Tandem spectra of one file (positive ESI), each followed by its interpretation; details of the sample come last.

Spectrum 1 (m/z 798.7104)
369.3508  999 "C27H45+"
287.2725  46
273.2567  29
259.2416  47 "C19H31+"
257.2252  39
243.2100  73 "C18H27+"
233.2257  38
229.1946  28
217.1951  28
215.1790  48 "C16H23+"
203.1792  44 "C15H23+"
189.1635  41 "C14H21+"
184.0733  29
175.1477  66 "C13H19+"
165.1636  27
161.1322  153 "C12H17+"
149.1321  60 "C11H17+"
147.1166  142 "C11H15+"
135.1166  99 "C10H15+"
133.1011  29
123.1166  31
121.1013  40 "C9H13+"
111.1169  27
109.1013  62 "C8H13+"
97.1015  30
95.0858  53 "C7H11+"
83.0858  31
81.0703  39
Call: Likely the lipid CE 28:6 (C55H88O2, [M+NH4]+). Observed at 18.0 min. CE 25.

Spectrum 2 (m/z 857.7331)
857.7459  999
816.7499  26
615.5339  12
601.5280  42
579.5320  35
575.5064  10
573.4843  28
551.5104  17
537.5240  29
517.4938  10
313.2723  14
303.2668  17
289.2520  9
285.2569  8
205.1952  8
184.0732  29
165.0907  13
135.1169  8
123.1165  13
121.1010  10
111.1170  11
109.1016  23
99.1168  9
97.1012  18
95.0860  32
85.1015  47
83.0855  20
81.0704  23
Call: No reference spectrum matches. Formula: undetermined. Small ions: 135.1169 C10H15+, 123.1165 C9H15+, 121.1010 C9H13+, 111.1170 C8H15+, 109.1016 C8H13+, 99.1168 C7H15+, 97.1012 C7H13+, 95.0860 C7H11+, 85.1015 C6H13+, 83.0855 C6H11+, 81.0704 C6H9+. Observed at 18.0 min. CE 25.

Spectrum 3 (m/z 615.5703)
615.5692  999 "precursor"
349.3105  34
307.2998  63 "C21H39O+"
291.2677  28
289.2891  34
205.1959  23
191.1799  30
177.1639  31
165.1640  32
163.1482  37
151.1478  44 "C11H19+"
149.1323  63 "C11H17+"
137.1321  86 "C10H17+"
135.1166  105 "C10H15+"
125.1326  121 "C9H17+"
123.1168  156 "C9H15+"
121.1011  121 "C9H13+"
111.1169  469 "C8H15+"
109.1013  269 "C8H13+"
107.0856  66 "C8H11+"
105.0703  22
97.1014  940 "C7H13+"
95.0858  414 "C7H11+"
93.0702  59 "C7H9+"
85.1016  238 "C6H13+"
83.0859  841 "C6H11+"
81.0703  359 "C6H9+"
79.0546  40 "C6H7+"
Call: Best ion formula, uncertain: C41H75O3+. Observed at 18.0 min. CE 25.

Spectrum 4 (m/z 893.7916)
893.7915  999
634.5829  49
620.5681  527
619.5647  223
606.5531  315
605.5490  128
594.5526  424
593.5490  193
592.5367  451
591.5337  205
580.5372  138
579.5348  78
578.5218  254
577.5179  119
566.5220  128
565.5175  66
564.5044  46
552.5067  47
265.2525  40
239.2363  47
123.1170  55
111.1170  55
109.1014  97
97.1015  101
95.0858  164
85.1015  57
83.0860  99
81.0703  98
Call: The ion is C57H106NaO5+. This ion alone may not settle the call. The spectrum may be mixed. Observed at 18.0 min. CE 25.

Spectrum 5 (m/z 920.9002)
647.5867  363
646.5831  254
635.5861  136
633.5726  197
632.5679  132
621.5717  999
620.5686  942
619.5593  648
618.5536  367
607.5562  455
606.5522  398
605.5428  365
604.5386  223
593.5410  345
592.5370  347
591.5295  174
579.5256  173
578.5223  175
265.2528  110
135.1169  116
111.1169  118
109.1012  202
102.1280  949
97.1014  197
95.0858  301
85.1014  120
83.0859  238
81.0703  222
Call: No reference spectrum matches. Formula: undetermined. Small ions: 135.1169 C10H15+, 111.1169 C8H15+, 109.1012 C8H13+, 102.1280 C6H16N+, 97.1014 C7H13+, 95.0858 C7H11+, 85.1014 C6H13+, 83.0859 C6H11+, 81.0703 C6H9+. The spectrum may be mixed. Observed at 18.0 min. CE 25.

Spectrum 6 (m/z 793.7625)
565.5541  42 "C37H73O3+"
551.5023  261 "C35H67O4+"
537.5230  999 "C35H69O3+"
523.4709  24
239.2365  58 "C16H31O+"
184.0727  35
141.1638  34
127.1480  35
123.1166  28
113.1325  53 "C8H17+"
109.1014  35
99.1170  93 "C7H15+"
97.1013  38
95.0858  58 "C7H11+"
85.1015  500 "C6H13+"
83.0860  34
81.0703  32
Call: Best ion formula, uncertain: C51H101O5+. Observed at 18.0 min. CE 25.

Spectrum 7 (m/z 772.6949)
369.3509  999 "C27H45+"
287.2730  37
259.2411  36
257.2261  33
247.2411  31
243.2104  72 "C18H27+"
233.2257  37
229.1944  28
219.2108  29
217.1958  24
215.1790  40 "C16H23+"
203.1792  44 "C15H23+"
189.1627  44
184.0731  143
175.1477  61 "C13H19+"
165.1634  27
161.1322  136 "C12H17+"
149.1324  61 "C11H17+"
147.1167  114 "C11H15+"
135.1167  97 "C10H15+"
123.1167  26
121.1013  36
111.1171  26
109.1015  50 "C8H13+"
97.1014  23
95.0858  45 "C7H11+"
83.0860  28
81.0704  34
Call: Likely the lipid CE 26:5 (C53H86O2, [M+NH4]+). Observed at 17.9 min. CE 25.

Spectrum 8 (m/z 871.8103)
615.5323  157
603.5336  323 "C39H71O4+"
601.5173  80
593.5494  95 "C38H73O4+"
589.5545  999 "C39H73O3+"
587.4986  102
565.5172  80
321.2793  87 "C21H37O2+"
307.2977  86
265.2520  158 "C18H33O+"
247.2412  97
165.1635  54 "C12H21+"
163.1480  75 "C12H19+"
151.1481  67 "C11H19+"
149.1321  101 "C11H17+"
139.1114  57 "C9H15O+"
137.1325  81 "C10H17+"
135.1168  130 "C10H15+"
125.1325  147 "C9H17+"
123.1166  146 "C9H15+"
121.1013  121 "C9H13+"
111.1170  471 "C8H15+"
109.1013  252 "C8H13+"
97.1015  815 "C7H13+"
95.0858  307 "C7H11+"
85.1015  226 "C6H13+"
83.0859  726 "C6H11+"
81.0703  281 "C6H9+"
Call: Best ion formula, uncertain: C57H107O5+. This ion alone may not settle the call. Observed at 18.0 min. CE 25.

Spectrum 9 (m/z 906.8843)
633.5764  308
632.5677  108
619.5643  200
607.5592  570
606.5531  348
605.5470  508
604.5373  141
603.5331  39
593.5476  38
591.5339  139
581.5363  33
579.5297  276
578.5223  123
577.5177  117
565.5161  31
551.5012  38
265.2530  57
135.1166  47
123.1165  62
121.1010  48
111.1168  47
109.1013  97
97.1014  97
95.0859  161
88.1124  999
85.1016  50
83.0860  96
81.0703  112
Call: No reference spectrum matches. Formula: undetermined. Small ions: 123.1165 C9H15+, 109.1013 C8H13+, 97.1014 C7H13+, 95.0859 C7H11+, 88.1124 C5H14N+, 83.0860 C6H11+, 81.0703 C6H9+. The spectrum may be mixed. Observed at 18.0 min. CE 25.

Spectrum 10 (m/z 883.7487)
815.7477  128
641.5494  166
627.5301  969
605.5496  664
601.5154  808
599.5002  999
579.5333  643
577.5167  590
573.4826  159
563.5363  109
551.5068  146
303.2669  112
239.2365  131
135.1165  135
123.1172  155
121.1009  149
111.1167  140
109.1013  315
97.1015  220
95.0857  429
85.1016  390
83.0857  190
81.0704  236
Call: The ion is C55H104KO5+. This ion alone may not settle the call. Observed at 18.0 min. CE 25.

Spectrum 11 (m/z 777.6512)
777.6500  999 "precursor"
409.3069  359 "C26H42NaO2+"
369.3508  19
184.0734  26
161.1321  9
Call: Likely the lipid CE 26:5 (C53H86O2, [M+Na]+). This ion alone may not settle the call. Observed at 18.0 min. CE 25.

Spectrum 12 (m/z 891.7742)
891.7756  999 "precursor"
619.5674  100 "C40H75O4+"
618.5507  175
617.5511  87 "C40H73O4+"
606.5516  111
605.5435  123
604.5363  96
593.5422  54
592.5406  414
591.5476  353 "C40H72NaO+"
590.5478  132
589.5309  50 "C40H70NaO+"
578.5216  160
577.5217  151 "C37H69O4+"
564.5368  126
563.5358  44
381.1323  41
265.2521  51 "C18H33O+"
135.1164  43 "C10H15+"
123.1164  54 "C9H15+"
111.1168  75 "C8H15+"
109.1011  81 "C8H13+"
97.1015  173 "C7H13+"
95.0857  136 "C7H11+"
85.1015  90 "C6H13+"
84.0890  45
83.0859  193 "C6H11+"
81.0701  125 "C6H9+"
Call: Best ion formula, uncertain: C57H104NaO5+. Observed at 18.0 min. CE 25.

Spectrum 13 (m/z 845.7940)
845.7889  222 "precursor"
603.5272  51
589.5549  998 "C39H73O3+"
577.5177  440 "C37H69O4+"
563.5390  868 "C37H71O3+"
321.2779  84
307.2991  92 "C21H39O+"
265.2522  138 "C18H33O+"
257.2470  253 "C16H33O2+"
247.2418  107 "C18H31+"
239.2365  59 "C16H31O+"
163.1479  64 "C12H19+"
151.1483  59 "C11H19+"
149.1320  104 "C11H17+"
137.1321  92 "C10H17+"
135.1166  121 "C10H15+"
125.1325  179 "C9H17+"
123.1168  119 "C9H15+"
121.1012  119 "C9H13+"
111.1170  564 "C8H15+"
109.1013  227 "C8H13+"
107.0857  53 "C8H11+"
99.1172  56 "C7H15+"
97.1014  999 "C7H13+"
95.0858  365 "C7H11+"
85.1016  377 "C6H13+"
83.0859  818 "C6H11+"
81.0703  297 "C6H9+"
Call: Likely formula C55H104O5 ([M+H]+, ion C55H105O5+). Observed at 17.9 min. CE 25.

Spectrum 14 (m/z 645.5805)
645.5803  999 "precursor"
307.2988  52 "C21H39O+"
293.2829  27
289.2898  11 "C21H37+"
279.2680  27 "C19H35O+"
265.2519  41 "C18H33O+"
247.2420  14 "C18H31+"
165.1638  11 "C12H21+"
163.1478  20 "C12H19+"
151.1478  15 "C11H19+"
149.1322  40 "C11H17+"
137.1322  27 "C10H17+"
135.1166  80 "C10H15+"
127.1119  15 "C8H15O+"
125.1325  15 "C9H17+"
123.1169  59 "C9H15+"
121.1012  78 "C9H13+"
113.0964  12 "C7H13O+"
111.1170  64 "C8H15+"
109.1013  115 "C8H13+"
107.0857  25 "C8H11+"
97.1014  134 "C7H13+"
95.0858  180 "C7H11+"
93.0701  23 "C7H9+"
85.1017  26 "C6H13+"
83.0859  133 "C6H11+"
81.0703  132 "C6H9+"
79.0547  16 "C6H7+"
Call: Best ion formula, uncertain: C42H77O4+. Likely class: Glycerolipids. Observed at 17.9 min. CE 25.

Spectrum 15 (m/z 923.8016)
923.8008  999 "precursor"
667.5627  14 "C42H76NaO4+"
653.5473  12 "C41H74NaO4+"
645.5819  9
641.5463  46
639.5298  11
631.5655  7
627.5306  17
625.5145  13
619.5637  30 "C38H76NaO4+"
617.5511  8 "C40H73O4+"
613.5146  21
605.5502  10
603.5330  8 "C37H72NaO4+"
599.5013  12 "C37H68NaO4+"
591.5335  13
577.5161  7 "C35H70NaO4+"
109.1011  7 "C8H13+"
97.1015  8 "C7H13+"
95.0858  12 "C7H11+"
83.0859  7 "C6H11+"
81.0703  7 "C6H9+"
Call: Best ion formula, uncertain: C58H108NaO6+. Observed at 17.9 min. CE 25.

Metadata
Organism or sample type: Homo sapiens
Acquired on: ABI Sciex 6600 TripleTOF
Study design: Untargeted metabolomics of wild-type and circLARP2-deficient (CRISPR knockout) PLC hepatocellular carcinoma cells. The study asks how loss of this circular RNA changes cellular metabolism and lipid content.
Genotype: circLARP2 knockout
Material: Cultured cells
Strain: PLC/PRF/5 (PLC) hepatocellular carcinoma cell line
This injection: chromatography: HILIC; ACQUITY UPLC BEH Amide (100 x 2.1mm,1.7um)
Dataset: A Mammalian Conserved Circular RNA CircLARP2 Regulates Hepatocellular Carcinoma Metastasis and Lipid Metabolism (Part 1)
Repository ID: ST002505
